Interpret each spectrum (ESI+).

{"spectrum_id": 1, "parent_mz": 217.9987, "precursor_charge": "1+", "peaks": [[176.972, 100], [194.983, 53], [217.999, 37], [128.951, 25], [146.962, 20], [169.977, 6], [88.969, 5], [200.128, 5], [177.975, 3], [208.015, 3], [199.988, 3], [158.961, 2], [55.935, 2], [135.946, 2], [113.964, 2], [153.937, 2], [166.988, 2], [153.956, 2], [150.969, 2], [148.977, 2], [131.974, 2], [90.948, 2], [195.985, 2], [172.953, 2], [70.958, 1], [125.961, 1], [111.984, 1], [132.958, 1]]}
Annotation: Likely inorganic or metal-containing ion. (p = 0.80). RT 740 s.

{"spectrum_id": 2, "parent_mz": 386.2695, "precursor_charge": "1+", "peaks": [[214.108, 100], [386.269, 97, "C24H36NO3+ (precursor)"], [113.060, 65, "C6H9O2+"], [368.258, 62, "C24H34NO2+ (loss of H2O)"], [170.118, 46, "C9H16NO2+"], [196.134, 26, "C11H18NO2+"], [173.133, 25, "C13H17+"], [191.180, 15, "C14H23+"], [175.148, 13, "C13H19+"], [273.043, 12], [199.148, 11, "C15H19+"], [369.261, 9], [95.086, 9, "C7H11+"], [215.110, 9], [119.086, 8, "C9H11+"], [196.097, 8, "C10H14NO3+"], [121.101, 8, "C9H13+"], [189.164, 7, "C14H21+"], [182.118, 6, "C10H16NO2+"], [358.273, 6, "C23H36NO2+ (loss of CO)"], [107.086, 5, "C8H11+"], [311.188, 5], [362.807, 5], [109.101, 5, "C8H13+"], [147.117, 5, "C11H15+"], [135.117, 5, "C10H15+"], [217.158, 4, "C15H21O+"], [336.803, 4]]}
Annotation: C24H36NO3+; most likely C24H35NO3 as [M+H]+. No structure assigned. (p = 0.89). RT 746 s.

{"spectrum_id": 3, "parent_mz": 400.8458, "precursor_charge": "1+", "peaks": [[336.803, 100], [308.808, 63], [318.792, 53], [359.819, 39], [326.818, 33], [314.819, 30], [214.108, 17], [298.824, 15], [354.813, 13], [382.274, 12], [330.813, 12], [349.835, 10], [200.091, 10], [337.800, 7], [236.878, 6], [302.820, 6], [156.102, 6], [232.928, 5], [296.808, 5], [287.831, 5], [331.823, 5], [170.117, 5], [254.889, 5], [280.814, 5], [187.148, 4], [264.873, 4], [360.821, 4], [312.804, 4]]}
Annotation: Likely inorganic or metal-containing ion. (p = 0.80). RT 744 s.

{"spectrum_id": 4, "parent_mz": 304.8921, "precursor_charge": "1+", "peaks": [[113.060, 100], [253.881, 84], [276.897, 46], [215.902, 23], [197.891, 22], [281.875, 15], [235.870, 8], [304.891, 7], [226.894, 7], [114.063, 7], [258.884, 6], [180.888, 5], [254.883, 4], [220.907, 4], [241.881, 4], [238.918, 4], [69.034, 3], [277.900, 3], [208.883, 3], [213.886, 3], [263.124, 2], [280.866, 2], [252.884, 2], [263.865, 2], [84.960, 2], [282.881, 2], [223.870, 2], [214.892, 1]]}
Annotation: Likely inorganic or metal-containing ion. (p = 0.80). RT 740 s.

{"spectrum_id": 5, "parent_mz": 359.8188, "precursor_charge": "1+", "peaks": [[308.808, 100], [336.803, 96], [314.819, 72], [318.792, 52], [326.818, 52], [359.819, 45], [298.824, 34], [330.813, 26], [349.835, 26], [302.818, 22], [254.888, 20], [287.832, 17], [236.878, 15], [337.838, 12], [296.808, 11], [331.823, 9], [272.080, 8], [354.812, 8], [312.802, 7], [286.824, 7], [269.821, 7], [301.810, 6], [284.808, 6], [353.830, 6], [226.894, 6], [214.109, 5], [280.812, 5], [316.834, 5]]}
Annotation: Likely inorganic or metal-containing ion. (p = 0.80). RT 742 s.

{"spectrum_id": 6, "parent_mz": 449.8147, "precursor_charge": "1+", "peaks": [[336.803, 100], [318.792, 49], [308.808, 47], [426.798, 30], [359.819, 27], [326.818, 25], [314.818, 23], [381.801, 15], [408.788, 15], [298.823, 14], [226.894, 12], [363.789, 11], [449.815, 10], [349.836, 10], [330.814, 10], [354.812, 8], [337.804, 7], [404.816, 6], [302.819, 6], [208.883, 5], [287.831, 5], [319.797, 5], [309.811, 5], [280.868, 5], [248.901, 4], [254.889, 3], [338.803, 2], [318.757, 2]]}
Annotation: Likely inorganic or metal-containing ion. (p = 0.80). RT 745 s.

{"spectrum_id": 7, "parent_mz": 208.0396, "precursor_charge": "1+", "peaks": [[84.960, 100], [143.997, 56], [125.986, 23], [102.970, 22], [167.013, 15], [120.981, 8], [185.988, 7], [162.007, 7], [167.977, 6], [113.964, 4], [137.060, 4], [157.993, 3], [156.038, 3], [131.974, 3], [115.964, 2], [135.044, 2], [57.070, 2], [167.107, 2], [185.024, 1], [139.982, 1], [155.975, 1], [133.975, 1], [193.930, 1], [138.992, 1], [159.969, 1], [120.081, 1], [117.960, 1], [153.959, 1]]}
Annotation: Reads as calcium adduct ion (CaC7H10N3O2+). (p = 0.63). RT 744 s.

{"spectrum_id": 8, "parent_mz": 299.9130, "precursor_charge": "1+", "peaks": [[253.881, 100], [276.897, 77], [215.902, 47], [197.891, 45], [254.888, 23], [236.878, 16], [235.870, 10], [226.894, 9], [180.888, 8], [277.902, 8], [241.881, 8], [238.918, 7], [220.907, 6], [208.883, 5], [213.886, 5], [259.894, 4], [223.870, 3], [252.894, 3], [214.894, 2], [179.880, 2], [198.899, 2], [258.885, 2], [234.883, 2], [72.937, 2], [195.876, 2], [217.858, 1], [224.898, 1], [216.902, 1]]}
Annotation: Likely inorganic or metal-containing ion. (p = 0.80). RT 747 s.

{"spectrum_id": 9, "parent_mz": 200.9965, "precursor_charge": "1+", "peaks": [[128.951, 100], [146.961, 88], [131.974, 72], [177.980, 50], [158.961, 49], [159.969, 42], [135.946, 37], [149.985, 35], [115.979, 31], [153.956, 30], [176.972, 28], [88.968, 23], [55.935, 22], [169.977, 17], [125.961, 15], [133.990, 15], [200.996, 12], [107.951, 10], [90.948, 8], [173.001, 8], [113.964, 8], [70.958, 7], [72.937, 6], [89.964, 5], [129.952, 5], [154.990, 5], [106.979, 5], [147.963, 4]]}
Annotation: Likely inorganic or metal-containing ion. (p = 0.80). RT 747 s.

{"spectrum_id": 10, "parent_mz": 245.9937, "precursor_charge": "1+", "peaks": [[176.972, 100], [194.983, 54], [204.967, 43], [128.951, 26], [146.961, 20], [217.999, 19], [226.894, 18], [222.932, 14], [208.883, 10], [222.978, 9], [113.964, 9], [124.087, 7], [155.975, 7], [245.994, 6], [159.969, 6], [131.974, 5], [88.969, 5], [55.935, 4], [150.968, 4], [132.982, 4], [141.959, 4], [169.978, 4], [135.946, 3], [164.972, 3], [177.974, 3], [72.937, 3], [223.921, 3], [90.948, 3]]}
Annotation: Likely inorganic or metal-containing ion. (p = 0.80). RT 747 s.

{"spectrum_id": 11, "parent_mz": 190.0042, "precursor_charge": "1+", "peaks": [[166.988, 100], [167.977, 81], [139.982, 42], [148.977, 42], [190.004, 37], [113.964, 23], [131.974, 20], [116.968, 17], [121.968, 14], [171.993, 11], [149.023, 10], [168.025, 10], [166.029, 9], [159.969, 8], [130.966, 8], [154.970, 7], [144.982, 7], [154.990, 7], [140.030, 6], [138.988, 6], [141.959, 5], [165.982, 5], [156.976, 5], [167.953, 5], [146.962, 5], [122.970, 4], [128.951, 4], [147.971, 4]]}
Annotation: Likely inorganic or metal-containing ion. (p = 0.80). RT 742 s.

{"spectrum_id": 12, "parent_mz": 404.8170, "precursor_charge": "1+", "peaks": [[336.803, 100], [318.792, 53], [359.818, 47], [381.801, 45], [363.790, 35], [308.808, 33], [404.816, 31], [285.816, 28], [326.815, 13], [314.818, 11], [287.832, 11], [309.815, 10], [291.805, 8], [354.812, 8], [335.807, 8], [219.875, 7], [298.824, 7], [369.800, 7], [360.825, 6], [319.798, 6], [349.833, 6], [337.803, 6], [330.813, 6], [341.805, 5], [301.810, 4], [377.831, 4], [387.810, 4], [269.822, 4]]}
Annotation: Likely inorganic or metal-containing ion. (p = 0.80). RT 739 s.

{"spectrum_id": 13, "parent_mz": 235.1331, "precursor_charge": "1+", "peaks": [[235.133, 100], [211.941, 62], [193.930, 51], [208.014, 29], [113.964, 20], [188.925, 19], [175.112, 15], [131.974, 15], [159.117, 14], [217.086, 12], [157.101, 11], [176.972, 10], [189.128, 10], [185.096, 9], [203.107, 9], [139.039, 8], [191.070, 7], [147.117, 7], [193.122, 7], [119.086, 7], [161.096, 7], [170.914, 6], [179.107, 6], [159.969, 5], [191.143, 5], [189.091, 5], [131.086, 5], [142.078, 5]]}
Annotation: Ion formula probably C14H19O3+. A better scan would help confirm this. Some main peaks are unassigned, so the spectrum may be mixed. RT 748 s.

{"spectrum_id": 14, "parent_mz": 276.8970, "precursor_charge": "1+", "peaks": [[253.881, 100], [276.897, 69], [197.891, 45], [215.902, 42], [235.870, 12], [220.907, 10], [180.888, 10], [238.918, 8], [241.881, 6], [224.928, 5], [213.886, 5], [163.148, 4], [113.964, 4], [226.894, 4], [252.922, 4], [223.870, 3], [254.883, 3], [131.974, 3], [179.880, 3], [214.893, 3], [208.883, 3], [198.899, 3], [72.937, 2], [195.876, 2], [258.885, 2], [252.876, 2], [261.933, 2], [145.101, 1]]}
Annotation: Likely inorganic or metal-containing ion. (p = 0.80). RT 741 s.

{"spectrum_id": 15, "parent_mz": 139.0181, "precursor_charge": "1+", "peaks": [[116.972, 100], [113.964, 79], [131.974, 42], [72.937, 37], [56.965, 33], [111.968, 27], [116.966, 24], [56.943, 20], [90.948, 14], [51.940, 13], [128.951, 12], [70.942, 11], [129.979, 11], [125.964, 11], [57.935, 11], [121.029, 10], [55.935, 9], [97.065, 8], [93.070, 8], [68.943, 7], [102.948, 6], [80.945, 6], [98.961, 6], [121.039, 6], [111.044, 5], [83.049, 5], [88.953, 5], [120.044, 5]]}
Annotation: Likely inorganic or metal-containing ion. (p = 0.80). RT 747 s.

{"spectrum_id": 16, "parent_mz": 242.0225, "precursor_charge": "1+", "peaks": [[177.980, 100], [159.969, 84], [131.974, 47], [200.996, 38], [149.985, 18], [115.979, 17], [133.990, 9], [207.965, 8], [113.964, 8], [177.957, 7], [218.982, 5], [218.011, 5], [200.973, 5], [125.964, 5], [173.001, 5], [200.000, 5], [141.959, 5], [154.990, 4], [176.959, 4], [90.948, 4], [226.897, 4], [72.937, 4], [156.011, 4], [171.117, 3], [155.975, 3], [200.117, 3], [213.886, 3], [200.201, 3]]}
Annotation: Likely inorganic or metal-containing ion. (p = 0.80). RT 747 s.

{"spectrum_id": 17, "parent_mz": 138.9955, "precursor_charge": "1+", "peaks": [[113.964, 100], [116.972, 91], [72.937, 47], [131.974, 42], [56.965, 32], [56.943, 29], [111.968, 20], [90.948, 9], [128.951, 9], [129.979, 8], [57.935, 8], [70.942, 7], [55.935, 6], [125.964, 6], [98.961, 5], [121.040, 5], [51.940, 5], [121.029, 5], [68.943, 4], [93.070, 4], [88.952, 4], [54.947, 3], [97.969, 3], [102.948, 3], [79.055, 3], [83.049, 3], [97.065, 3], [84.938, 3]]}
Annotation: Likely inorganic or metal-containing ion. (p = 0.80). RT 741 s.

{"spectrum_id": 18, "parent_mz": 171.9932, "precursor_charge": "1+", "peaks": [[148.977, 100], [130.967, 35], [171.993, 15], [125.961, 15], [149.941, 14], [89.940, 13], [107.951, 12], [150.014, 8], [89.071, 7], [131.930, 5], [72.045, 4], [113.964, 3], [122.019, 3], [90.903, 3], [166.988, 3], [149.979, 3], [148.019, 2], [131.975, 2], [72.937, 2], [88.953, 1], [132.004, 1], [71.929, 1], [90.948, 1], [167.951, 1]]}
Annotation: Likely inorganic or metal-containing ion. (p = 0.80). RT 746 s.

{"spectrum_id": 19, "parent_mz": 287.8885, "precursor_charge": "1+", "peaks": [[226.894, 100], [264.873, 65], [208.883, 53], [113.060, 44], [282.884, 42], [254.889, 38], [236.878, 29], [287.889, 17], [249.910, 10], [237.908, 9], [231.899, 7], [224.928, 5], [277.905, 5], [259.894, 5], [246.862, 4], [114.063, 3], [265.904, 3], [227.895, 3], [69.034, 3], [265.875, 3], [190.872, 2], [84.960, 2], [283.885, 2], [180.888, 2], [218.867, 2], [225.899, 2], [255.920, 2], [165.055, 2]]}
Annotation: Likely inorganic or metal-containing ion. (p = 0.80). RT 746 s.

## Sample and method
Species: Alternaria
Instrument: Q Exactive
Study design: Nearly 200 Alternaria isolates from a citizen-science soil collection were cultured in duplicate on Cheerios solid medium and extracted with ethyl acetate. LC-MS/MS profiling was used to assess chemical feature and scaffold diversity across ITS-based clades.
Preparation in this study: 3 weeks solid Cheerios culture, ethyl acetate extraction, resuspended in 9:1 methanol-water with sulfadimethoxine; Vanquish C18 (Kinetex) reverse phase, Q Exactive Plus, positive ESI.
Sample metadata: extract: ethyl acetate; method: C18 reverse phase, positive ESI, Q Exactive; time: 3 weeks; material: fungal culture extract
Data set: Chemical and Genetic Fungal Diversity
Repository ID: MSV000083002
